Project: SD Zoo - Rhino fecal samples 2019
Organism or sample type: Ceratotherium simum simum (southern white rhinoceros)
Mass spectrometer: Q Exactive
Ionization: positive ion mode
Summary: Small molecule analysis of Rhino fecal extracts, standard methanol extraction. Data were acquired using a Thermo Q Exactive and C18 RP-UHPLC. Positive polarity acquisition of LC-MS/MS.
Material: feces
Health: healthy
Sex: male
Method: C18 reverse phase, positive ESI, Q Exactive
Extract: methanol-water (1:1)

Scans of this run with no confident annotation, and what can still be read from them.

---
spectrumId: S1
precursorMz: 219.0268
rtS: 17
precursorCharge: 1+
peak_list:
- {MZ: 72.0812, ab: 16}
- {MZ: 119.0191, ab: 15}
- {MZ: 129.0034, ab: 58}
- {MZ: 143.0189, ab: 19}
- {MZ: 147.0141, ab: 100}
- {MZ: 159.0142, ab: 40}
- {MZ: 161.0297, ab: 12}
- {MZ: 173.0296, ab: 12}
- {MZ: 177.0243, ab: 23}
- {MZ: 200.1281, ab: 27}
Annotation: No formula scored well. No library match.

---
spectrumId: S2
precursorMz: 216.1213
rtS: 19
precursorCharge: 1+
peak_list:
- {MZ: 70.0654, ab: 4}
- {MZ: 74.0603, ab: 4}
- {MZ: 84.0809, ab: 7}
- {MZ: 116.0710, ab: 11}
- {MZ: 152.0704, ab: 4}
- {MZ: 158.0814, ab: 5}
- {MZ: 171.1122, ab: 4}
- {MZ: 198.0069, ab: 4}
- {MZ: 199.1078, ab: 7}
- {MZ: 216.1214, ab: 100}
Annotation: By mass alone: 158.0814 C7H12NO3+, 84.0809 C5H10N+, 74.0603 C3H8NO+. No formula scored well. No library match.

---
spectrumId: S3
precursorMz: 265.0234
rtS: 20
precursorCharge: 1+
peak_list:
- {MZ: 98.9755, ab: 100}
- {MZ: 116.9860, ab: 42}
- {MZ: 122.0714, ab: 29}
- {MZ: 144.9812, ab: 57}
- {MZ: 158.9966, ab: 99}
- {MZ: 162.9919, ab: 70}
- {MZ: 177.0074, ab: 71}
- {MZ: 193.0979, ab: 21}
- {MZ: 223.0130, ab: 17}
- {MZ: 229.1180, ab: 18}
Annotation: Probably not a sample metabolite as such: calcium adduct ion, CaC7H13O8+.

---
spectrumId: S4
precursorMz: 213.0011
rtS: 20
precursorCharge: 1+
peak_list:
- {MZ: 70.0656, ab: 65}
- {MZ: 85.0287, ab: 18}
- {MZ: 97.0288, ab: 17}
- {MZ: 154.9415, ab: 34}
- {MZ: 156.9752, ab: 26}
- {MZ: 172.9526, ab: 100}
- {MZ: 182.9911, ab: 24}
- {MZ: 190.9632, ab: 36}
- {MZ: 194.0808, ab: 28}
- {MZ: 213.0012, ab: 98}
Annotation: Precursor loses CH2O to 182.9911. By mass alone: 85.0287 C4H5O2+. No formula scored well. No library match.

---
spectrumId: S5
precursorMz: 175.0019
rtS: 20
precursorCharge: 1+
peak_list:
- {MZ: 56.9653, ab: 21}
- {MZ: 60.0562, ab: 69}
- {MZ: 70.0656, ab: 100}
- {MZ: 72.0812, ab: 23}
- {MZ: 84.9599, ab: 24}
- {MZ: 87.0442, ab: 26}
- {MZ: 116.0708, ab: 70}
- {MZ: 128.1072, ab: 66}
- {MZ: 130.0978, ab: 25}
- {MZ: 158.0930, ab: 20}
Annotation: No formula scored well. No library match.

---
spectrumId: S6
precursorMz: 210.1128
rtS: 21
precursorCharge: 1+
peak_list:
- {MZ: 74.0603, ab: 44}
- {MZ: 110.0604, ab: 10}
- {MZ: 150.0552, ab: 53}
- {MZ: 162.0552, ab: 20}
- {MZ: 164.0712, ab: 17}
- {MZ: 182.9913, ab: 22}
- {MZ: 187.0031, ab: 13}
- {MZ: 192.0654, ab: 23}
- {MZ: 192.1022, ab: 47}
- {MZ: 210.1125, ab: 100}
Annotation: C11H16NO3+; most likely C11H15NO3 as [M+H]+. No structure assigned.
Annotated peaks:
  m/z 210.1125 C11H16NO3+ (precursor)
  m/z 192.1022 C11H14NO2+ loss of H2O
  m/z 164.0712 C9H10NO2+ loss of C2H6O
  m/z 162.0552 C9H8NO2+ loss of C2H8O
  m/z 150.0552 C8H8NO2+ loss of C3H8O
  m/z 110.0604 C6H8NO+
  m/z 74.0603 C3H8NO+

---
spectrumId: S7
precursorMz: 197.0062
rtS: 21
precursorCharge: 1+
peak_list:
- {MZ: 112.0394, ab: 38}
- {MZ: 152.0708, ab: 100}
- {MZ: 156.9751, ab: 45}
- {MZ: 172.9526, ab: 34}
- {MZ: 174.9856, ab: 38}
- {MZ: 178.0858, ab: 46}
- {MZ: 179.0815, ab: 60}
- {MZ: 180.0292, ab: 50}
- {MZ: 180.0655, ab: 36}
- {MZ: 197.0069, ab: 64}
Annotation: No formula scored well. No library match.

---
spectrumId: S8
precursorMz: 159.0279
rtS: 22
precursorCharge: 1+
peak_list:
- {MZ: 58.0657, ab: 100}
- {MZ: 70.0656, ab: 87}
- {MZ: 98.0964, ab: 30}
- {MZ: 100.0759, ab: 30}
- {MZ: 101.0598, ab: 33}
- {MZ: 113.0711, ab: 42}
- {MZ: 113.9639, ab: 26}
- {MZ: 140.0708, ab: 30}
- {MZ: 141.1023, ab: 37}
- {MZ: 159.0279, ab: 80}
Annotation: Ion formula probably C5H4N4NaO+. This ion alone may not settle the call.
